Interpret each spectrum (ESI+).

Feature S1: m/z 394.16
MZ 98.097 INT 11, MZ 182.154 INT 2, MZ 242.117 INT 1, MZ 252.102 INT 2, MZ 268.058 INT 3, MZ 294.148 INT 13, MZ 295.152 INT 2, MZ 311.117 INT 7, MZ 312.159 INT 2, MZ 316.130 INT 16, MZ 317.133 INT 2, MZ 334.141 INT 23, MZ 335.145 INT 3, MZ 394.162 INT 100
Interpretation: Fragments with one fitting formula: 98.097 C6H12N+. It comes off at 4.4 min.

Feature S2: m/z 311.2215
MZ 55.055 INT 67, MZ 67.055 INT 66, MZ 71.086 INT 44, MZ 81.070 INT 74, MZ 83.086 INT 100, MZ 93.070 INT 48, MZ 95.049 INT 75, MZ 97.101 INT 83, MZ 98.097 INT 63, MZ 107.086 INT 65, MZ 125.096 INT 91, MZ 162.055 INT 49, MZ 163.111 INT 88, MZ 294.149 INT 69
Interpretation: Fragments with one fitting formula: 107.086 C8H11+, 98.097 C6H12N+, 97.101 C7H13+, 95.049 C6H7O+, 93.070 C7H9+, 83.086 C6H11+, 81.070 C6H9+, 71.086 C5H11+, 67.055 C5H7+, 55.055 C4H7+. It comes off at 4.4 min.

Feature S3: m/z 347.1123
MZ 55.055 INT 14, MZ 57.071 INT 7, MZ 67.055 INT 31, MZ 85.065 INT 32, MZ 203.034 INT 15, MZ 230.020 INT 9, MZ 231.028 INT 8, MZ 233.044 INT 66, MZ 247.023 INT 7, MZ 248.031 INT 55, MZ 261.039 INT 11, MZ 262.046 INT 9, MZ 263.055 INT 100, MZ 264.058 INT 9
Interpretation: Fragments with one fitting formula: 85.065 C5H9O+, 67.055 C5H7+, 57.071 C4H9+, 55.055 C4H7+. It comes off at 4.5 min.

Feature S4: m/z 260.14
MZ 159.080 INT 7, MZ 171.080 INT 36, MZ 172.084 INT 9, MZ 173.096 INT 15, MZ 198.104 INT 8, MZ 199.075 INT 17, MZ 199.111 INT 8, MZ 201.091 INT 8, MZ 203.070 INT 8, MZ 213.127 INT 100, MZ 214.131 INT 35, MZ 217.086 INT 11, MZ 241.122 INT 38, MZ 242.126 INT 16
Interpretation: Reads as calcium adduct ion (CaC10H24N2O3+). It comes off at 4.5 min.

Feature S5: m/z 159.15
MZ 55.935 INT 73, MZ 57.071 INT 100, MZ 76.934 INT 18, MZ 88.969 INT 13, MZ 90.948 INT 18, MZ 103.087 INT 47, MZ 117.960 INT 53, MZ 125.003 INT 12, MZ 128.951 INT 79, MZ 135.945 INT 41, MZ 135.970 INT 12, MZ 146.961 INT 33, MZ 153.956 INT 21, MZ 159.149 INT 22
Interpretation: Fragments with one fitting formula: 103.087 C4H11N2O+, 57.071 C4H9+. It comes off at 4.5 min.

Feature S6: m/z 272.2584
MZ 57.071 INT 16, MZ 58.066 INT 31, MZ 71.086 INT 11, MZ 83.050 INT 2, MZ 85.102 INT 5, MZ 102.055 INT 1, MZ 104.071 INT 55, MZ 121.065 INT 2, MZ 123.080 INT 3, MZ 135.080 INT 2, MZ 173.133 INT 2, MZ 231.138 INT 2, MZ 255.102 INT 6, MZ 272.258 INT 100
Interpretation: Fragments with one fitting formula: 104.071 C4H10NO2+, 85.102 C6H13+, 71.086 C5H11+, 58.066 C3H8N+, 57.071 C4H9+. It comes off at 4.5 min.

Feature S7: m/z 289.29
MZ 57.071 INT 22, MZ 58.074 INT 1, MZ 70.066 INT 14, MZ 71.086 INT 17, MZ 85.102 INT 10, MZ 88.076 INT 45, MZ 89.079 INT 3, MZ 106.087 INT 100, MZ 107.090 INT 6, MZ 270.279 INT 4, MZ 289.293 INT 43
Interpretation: Fragments with one fitting formula: 88.076 C4H10NO+, 85.102 C6H13+, 71.086 C5H11+, 70.066 C4H8N+, 57.071 C4H9+. It comes off at 4.5 min.

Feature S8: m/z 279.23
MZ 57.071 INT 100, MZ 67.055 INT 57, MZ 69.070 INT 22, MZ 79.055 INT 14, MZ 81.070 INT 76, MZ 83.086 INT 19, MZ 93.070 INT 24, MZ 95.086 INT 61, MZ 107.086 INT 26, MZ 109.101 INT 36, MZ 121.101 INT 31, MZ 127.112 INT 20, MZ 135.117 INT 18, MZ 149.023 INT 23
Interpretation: Fragments with one fitting formula: 135.117 C10H15+, 83.086 C6H11+, 79.055 C6H7+, 69.070 C5H9+, 67.055 C5H7+, 57.071 C4H9+. It comes off at 4.5 min.

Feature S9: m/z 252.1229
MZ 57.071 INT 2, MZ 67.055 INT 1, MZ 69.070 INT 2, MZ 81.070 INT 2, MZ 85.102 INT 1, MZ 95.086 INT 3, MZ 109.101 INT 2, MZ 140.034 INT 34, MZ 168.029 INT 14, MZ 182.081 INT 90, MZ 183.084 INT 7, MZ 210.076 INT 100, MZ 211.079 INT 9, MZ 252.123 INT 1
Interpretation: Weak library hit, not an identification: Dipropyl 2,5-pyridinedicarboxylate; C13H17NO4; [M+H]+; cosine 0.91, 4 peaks. Fragments with one fitting formula: 140.034 C6H6NO3+. It comes off at 4.6 min.

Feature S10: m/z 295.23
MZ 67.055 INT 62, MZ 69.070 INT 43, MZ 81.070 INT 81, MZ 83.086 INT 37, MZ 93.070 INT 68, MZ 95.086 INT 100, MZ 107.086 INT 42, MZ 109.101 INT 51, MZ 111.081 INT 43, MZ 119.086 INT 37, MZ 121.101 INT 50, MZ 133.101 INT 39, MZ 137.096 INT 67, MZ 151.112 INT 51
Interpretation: Fragments with one fitting formula: 95.086 C7H11+, 93.070 C7H9+, 83.086 C6H11+, 81.070 C6H9+, 69.070 C5H9+, 67.055 C5H7+. It comes off at 4.6 min.

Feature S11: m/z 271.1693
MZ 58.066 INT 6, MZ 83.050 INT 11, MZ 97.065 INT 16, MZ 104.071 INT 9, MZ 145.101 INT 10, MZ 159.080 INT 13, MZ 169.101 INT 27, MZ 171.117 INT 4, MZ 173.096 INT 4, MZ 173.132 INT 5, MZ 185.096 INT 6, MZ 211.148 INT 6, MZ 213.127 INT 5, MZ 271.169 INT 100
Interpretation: Fragments with one fitting formula: 173.132 C13H17+, 171.117 C13H15+, 169.101 C13H13+, 145.101 C11H13+, 97.065 C6H9O+, 83.050 C5H7O+, 58.066 C3H8N+. It comes off at 4.6 min.

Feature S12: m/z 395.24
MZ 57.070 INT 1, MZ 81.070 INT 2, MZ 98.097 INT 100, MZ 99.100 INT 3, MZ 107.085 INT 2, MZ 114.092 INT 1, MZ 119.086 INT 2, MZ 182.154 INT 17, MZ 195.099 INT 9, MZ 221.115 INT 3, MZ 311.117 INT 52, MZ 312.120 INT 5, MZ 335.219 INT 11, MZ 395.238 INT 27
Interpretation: Fragments with one fitting formula: 98.097 C6H12N+. It comes off at 4.6 min.

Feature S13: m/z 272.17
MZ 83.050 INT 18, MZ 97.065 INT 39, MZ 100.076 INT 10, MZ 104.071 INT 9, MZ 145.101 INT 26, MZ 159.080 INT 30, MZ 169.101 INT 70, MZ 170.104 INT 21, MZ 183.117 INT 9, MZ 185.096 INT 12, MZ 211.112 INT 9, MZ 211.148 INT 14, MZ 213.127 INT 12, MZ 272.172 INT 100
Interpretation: Fragments with one fitting formula: 104.071 C4H10NO2+, 100.076 C5H10NO+, 97.065 C6H9O+, 83.050 C5H7O+. It comes off at 4.6 min.

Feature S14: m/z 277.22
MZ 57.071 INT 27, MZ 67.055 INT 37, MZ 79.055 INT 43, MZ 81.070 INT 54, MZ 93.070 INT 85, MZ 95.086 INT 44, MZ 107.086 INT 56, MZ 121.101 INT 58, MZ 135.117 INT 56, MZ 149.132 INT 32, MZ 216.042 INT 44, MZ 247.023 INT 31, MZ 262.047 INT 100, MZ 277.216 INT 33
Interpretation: Fragments with one fitting formula: 67.055 C5H7+, 57.071 C4H9+. It comes off at 4.6 min.

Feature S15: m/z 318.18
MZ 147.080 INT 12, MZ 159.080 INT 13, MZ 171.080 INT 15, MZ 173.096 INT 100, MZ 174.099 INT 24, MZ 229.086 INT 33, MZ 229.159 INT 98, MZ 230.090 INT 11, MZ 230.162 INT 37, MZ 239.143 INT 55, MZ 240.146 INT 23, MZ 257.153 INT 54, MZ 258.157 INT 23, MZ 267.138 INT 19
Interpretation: Reads as calcium adduct ion (CaC11H31N2O4Na+). It comes off at 4.6 min.

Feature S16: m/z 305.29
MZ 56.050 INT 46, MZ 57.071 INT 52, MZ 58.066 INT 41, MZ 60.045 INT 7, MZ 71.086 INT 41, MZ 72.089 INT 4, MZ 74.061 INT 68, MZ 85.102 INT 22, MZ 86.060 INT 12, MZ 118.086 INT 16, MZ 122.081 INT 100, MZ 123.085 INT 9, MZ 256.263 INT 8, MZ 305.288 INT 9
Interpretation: Fragments with one fitting formula: 118.086 C5H12NO2+, 86.060 C4H8NO+, 85.102 C6H13+, 74.061 C3H8NO+, 71.086 C5H11+, 60.045 C2H6NO+, 58.066 C3H8N+, 57.071 C4H9+, 56.050 C3H6N+. It comes off at 4.6 min.

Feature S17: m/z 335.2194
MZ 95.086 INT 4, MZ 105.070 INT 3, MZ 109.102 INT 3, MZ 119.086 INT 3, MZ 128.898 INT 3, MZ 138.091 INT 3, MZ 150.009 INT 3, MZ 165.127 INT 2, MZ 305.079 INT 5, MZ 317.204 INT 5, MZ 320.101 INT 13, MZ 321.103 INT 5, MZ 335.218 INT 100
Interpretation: Fragments with one fitting formula: 119.086 C9H11+, 109.102 C8H13+, 105.070 C8H9+, 95.086 C7H11+. It comes off at 4.6 min.

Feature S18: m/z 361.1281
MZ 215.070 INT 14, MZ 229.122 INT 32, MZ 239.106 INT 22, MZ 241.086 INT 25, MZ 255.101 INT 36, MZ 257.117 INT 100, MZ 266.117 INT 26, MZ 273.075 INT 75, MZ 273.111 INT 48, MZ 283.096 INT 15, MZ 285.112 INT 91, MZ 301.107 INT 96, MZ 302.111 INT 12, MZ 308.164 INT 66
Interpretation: Unassigned. It comes off at 4.6 min.

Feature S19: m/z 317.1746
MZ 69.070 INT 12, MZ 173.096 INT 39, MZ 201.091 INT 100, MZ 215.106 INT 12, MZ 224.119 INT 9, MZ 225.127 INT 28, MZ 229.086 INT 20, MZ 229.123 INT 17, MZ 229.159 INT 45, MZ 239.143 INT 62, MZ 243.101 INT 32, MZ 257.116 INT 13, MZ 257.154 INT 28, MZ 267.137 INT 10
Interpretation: Fragments with one fitting formula: 69.070 C5H9+. It comes off at 4.6 min.

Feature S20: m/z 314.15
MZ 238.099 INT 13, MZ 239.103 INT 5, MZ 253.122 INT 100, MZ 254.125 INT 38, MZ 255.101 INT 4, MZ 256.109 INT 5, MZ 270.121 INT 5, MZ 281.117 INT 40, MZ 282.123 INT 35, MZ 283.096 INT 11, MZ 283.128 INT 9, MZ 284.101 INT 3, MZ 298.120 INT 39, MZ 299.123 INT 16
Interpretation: No confident match or formula. It comes off at 4.6 min.

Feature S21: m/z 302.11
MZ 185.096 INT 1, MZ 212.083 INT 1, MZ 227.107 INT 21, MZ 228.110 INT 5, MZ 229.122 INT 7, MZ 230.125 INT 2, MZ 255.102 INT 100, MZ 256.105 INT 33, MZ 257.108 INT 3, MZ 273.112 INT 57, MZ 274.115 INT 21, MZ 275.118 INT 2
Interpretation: Reads as calcium adduct ion (CaC12H24NO3S+). It comes off at 4.7 min.

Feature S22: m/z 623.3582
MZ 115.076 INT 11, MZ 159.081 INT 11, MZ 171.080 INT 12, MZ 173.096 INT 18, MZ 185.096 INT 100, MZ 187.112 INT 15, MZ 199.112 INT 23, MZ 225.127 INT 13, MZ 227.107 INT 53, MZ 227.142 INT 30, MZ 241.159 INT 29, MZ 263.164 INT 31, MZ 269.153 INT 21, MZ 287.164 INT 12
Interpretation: No confident match or formula. It comes off at 4.7 min.

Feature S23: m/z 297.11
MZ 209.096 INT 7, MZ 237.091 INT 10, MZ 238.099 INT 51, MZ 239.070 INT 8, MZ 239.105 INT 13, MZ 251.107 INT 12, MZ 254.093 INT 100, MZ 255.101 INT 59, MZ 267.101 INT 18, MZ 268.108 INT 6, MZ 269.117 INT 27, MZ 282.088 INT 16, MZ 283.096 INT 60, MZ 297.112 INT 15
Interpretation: Not annotated. It comes off at 4.7 min.

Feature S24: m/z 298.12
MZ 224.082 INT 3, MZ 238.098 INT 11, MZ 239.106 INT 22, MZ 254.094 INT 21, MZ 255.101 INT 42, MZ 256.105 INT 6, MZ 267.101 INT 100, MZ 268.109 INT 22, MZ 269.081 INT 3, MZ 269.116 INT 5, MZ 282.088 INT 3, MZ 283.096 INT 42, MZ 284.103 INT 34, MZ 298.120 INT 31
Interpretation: Unknown. It comes off at 4.7 min.

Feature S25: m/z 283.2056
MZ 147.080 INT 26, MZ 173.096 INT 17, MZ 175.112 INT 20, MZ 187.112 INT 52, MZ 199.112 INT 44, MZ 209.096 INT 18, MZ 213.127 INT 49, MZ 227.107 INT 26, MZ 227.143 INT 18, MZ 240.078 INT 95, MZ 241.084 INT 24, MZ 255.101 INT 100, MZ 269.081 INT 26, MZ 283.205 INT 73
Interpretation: Unassigned. It comes off at 4.7 min.

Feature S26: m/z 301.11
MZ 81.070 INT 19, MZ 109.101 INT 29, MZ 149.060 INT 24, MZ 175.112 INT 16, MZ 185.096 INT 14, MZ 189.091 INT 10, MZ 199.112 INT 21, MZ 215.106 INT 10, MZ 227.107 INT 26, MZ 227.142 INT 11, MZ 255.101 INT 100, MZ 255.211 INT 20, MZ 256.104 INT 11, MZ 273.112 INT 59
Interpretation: Fragments with one fitting formula: 109.101 C8H13+, 81.070 C6H9+. It comes off at 4.7 min.

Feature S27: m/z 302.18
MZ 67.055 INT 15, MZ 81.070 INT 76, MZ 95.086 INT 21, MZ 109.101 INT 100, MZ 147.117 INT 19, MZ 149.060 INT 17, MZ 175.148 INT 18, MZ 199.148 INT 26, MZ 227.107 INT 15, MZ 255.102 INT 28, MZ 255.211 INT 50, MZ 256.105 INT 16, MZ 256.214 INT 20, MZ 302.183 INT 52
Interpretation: Fragments with one fitting formula: 109.101 C8H13+, 95.086 C7H11+, 81.070 C6H9+, 67.055 C5H7+. It comes off at 4.7 min.

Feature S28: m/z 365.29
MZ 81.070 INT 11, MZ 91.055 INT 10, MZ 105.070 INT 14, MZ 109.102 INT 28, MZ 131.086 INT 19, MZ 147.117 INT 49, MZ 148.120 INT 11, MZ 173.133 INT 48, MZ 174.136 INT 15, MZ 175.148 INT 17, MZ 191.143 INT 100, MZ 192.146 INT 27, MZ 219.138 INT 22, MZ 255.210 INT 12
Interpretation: Best ion formula, uncertain: C22H38NO3+. The selected precursor is its M+1 isotope peak. It comes off at 4.7 min.

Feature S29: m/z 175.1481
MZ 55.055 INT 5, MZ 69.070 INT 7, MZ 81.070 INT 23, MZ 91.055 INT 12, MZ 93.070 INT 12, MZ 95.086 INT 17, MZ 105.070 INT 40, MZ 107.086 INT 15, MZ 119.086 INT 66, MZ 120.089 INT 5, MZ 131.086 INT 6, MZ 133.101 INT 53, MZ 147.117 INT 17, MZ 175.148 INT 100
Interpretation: Fragments with one fitting formula: 147.117 C11H15+, 133.101 C10H13+, 131.086 C10H11+, 119.086 C9H11+, 107.086 C8H11+, 105.070 C8H9+, 95.086 C7H11+, 93.070 C7H9+, 91.055 C7H7+, 81.070 C6H9+, 69.070 C5H9+, 55.055 C4H7+. It comes off at 4.7 min.

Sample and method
Organism: Euphorbiaceae
MS platform: Q-Exactive Plus
Preparation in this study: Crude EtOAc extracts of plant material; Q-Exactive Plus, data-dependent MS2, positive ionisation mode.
Material: plant crude extract
Extract: ethyl acetate
Setting: New Caledonia
Method: Q-Exactive Plus, ddMS2, positive mode
Project: New Caledonian Euphorbiaceae part1
Tags: euphorbiaceae, new-caledonia
